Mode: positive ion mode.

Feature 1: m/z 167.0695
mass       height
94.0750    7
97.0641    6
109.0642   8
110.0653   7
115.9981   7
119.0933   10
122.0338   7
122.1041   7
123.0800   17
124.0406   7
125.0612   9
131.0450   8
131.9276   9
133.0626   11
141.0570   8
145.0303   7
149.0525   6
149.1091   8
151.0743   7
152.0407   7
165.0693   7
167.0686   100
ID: Tentative composition C9H11O3+. A better scan would help confirm this. Eluted at 2.2 min.

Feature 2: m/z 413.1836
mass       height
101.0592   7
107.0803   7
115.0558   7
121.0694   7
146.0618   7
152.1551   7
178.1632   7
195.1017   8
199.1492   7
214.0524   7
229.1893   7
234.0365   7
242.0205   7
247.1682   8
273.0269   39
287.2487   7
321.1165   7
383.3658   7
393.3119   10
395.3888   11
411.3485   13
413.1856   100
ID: Tentative composition C22H31NaO4P+. A better scan would help confirm this. Eluted at 7.5 min.

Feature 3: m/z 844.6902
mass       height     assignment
107.0855   11         C8H11+
109.1020   12         C8H13+
214.1516   13
216.1667   11
232.2033   17         C16H26N+
243.1733   15         C17H23O+
245.2326   11
262.2535   18         C18H32N+
272.1859   12         C14H26NO4+
280.2652   14         C18H34NO+
433.3433   15         C31H45O+
533.3925   10
587.4732   15
664.6357   25         C46H82NO+ (C2H12O9 lost)
682.6336   100        C42H84NO5+ (C6H10O5 lost)
683.6407   31
685.6224   12         C42H85O6+ (C6H9NO4 lost)
841.1037   33
841.6254   42
842.1169   40
842.5516   11
842.6086   26
ID: Likely the lipid HexCer 42:1;O4 (C48H93NO10, [M+H]+). (p = 0.75). Eluted at 9.9 min.

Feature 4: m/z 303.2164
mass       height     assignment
89.0231    15         C3H5O3+
97.1015    9          C7H13+
105.0696   7          C8H9+ (C8H22O5 lost)
117.0168   12         C4H5O4+ (C12H26O lost)
145.0847   100        C7H13O3+ (C9H18O2 lost)
146.0872   18
162.0089   8
175.0719   6
201.1511   17
202.1552   10
208.1454   7
219.1554   6          C11H23O4+ (C5H8O lost)
260.1639   7
270.1640   7
282.2534   7
283.2730   8
285.2670   7
289.2669   8
293.0295   7
301.1371   8
301.1647   8
301.2940   7
ID: Tentatively dibutyl 2-butoxybutanedioate, CCCCOC(=O)CC(OCCCC)C(=O)OCCCC (C16H30O5, [M+H]+). A better scan would help confirm this. (p = 0.65). Eluted at 6.8 min.
Candidates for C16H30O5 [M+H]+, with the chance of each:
- dibutyl 2-butoxybutanedioate, CCCCOC(=O)CC(OCCCC)C(=O)OCCCC 65%
- none of these 35%

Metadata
Species: Homo sapiens
MS platform: maXis
Study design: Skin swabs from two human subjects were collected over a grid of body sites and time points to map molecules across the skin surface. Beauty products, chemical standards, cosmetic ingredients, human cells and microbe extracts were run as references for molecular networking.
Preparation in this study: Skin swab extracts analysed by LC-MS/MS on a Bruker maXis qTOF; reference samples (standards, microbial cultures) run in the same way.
Material: skin swab
Project: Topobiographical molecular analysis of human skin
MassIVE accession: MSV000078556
